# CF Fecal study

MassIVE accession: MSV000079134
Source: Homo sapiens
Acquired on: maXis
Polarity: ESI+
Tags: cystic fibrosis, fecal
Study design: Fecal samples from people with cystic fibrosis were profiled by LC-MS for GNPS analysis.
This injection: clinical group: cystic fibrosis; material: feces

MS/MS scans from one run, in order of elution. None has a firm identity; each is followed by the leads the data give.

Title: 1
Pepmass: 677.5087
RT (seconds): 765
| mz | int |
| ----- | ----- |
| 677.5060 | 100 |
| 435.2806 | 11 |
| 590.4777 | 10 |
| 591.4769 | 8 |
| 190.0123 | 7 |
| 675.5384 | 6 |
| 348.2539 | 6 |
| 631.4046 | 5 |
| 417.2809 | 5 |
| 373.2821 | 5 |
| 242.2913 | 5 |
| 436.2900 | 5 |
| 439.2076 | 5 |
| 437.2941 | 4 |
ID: C37H70N2NaO7+; most likely C37H70N2O7 as [M+Na]+. No structure assigned. Class: Carboxylic acids and derivatives. This scan alone may not settle the call.
Assigned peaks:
m/z 348.2539 C21H34NO3+
m/z 373.2821 C21H38N2NaO2+
m/z 417.2809 C20H42NaO7+
m/z 435.2806 C22H40N2NaO5+
m/z 677.5060 C37H70N2NaO7+ precursor
Candidates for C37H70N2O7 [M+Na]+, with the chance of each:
CC(C)CCCCCCCCCCCC(=O)OC(CCCCCCCCCCCC(C)C)CC(=O)NCC(=O)NC(CO)C(=O)O (43%)
NAGlySer 15:0/17:0, CCCCCCCCCCCCCCC(=O)OC(CCCCCCCC)CCCCCCCC(=O)NCC(=O)NC(CO)C(=O)O (6%)
CCCC(C)CCCCCCCCCC(CC(=O)NCC(=O)NC(CO)C(=O)O)OC(=O)CCCCCCCCCCCC(C)C (4%)
something else (47%)

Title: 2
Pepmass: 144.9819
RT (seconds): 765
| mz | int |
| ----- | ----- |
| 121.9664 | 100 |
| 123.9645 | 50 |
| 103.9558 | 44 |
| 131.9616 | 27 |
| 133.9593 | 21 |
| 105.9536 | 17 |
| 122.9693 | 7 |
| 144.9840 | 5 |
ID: Likely inorganic or metal-containing ion.

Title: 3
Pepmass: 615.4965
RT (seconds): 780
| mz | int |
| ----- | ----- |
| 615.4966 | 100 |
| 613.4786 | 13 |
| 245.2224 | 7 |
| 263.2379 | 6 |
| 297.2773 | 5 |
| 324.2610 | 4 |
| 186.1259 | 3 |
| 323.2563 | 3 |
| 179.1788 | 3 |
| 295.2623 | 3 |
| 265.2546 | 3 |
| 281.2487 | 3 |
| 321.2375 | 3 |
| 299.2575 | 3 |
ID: Ion formula probably C39H67O5+. This scan alone may not settle the call.

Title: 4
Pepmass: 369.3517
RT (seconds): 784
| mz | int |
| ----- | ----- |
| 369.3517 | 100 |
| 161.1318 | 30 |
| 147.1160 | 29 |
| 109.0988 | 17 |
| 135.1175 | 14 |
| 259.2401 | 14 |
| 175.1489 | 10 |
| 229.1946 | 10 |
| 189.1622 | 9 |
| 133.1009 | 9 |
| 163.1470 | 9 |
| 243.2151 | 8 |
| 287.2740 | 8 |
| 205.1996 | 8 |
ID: [M+H-H2O]+ of C27H46O; best candidate, uncertain: Cholesterol, CC(C)CCCC(C)C1CCC2C3CC=C4CC(O)CCC4(C)C3CCC12C. Class: Steroids and steroid derivatives.
Assigned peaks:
m/z 133.1009 C10H13+
m/z 135.1175 C10H15+
m/z 147.1160 C11H15+
m/z 161.1318 C12H17+
m/z 163.1470 C12H19+
m/z 175.1489 C13H19+
m/z 229.1946 C17H25+
m/z 259.2401 C19H31+
m/z 287.2740 C21H35+ (C6H10 lost)
m/z 369.3517 C27H45+ precursor
Candidates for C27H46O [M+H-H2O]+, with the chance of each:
Cholesterol, CC(C)CCCC(C)C1CCC2C3CC=C4CC(O)CCC4(C)C3CCC12C (58%)
something else (42%)

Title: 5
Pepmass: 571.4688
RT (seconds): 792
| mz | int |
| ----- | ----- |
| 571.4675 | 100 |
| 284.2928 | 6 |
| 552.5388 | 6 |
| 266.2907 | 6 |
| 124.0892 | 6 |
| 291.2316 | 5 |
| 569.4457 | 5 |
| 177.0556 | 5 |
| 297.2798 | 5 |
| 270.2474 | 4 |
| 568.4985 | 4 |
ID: The ion is C35H64NaO4+. This ion alone may not settle the call.

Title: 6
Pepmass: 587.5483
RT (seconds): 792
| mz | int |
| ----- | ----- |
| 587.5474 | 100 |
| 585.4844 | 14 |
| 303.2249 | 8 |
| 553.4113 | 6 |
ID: Ion formula probably C36H72N2NaO2+. This ion alone may not settle the call.

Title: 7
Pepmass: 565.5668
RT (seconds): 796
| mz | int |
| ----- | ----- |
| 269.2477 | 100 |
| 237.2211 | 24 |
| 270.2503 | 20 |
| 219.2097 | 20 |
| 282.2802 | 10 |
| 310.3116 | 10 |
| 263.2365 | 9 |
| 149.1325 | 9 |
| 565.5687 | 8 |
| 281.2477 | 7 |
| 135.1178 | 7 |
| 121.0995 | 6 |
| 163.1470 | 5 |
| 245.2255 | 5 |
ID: [M+H]+ of C36H72N2O2; a weak lead is N-[2-(hexadecanoylamino)ethyl]octadecanamide, CCCCCCCCCCCCCCCCCC(=O)NCCNC(=O)CCCCCCCCCCCCCCC or something close to it. This scan alone may not settle the call.
Assigned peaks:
m/z 149.1325 C11H17+
m/z 163.1470 C12H19+
m/z 219.2097 C16H27+
m/z 237.2211 C16H29O+
m/z 245.2255 C18H29+
m/z 263.2365 C18H31O+
m/z 269.2477 C17H33O2+
m/z 281.2477 C18H33O2+
m/z 282.2802 C18H36NO+
m/z 310.3116 C20H40NO+
m/z 565.5687 C36H73N2O2+ precursor
Candidates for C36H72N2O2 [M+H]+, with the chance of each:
N-[2-(hexadecanoylamino)ethyl]octadecanamide, CCCCCCCCCCCCCCCCCC(=O)NCCNC(=O)CCCCCCCCCCCCCCC (66%)
something else (34%)

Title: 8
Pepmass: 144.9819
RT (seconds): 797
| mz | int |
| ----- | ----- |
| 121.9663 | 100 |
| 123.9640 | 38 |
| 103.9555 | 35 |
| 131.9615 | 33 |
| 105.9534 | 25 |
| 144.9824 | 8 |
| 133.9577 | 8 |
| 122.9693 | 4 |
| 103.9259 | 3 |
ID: Likely inorganic or metal-containing ion.

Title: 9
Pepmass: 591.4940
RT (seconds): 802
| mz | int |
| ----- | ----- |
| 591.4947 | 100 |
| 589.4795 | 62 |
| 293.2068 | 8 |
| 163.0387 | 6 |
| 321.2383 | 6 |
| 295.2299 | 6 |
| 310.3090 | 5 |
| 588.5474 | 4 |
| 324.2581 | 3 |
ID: The ion is C35H68NaO5+. This scan alone may not settle the call.

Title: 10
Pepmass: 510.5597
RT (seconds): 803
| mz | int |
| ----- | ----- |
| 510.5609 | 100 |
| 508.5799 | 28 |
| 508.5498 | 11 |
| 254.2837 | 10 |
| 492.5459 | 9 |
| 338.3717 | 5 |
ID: Ion formula probably C34H72NO+. This scan alone may not settle the call.

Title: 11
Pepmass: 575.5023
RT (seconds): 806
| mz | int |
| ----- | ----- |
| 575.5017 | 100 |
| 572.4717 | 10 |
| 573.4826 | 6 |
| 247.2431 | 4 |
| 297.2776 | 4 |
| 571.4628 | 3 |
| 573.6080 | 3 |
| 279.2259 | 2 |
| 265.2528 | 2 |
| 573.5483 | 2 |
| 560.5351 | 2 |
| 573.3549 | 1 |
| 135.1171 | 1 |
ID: Ion formula probably C35H68NaO4+. This scan alone may not settle the call.

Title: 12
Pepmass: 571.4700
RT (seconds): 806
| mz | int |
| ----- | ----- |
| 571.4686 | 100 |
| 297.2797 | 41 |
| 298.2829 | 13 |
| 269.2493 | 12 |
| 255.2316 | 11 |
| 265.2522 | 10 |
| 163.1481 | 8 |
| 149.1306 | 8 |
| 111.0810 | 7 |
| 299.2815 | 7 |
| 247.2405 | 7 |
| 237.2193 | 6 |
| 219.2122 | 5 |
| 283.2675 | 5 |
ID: By mass alone: 163.1481 C12H19+, 111.0810 C7H11O+. Formula: undetermined. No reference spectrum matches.

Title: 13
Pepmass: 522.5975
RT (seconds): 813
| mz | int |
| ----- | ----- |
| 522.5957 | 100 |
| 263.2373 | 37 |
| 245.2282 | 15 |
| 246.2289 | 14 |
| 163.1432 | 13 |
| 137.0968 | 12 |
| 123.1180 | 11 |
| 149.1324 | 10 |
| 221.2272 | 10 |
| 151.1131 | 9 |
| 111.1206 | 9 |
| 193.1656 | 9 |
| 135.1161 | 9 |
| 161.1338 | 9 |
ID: Ion formula probably C36H76N+.

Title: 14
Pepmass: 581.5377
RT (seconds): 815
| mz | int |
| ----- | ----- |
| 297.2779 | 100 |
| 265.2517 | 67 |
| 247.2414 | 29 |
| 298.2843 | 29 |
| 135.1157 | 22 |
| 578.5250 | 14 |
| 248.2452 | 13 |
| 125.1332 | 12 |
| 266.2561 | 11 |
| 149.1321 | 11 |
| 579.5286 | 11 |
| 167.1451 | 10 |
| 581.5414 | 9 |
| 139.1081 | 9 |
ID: By mass alone: 149.1321 C11H17+, 125.1332 C9H17+. Formula: undetermined. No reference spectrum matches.
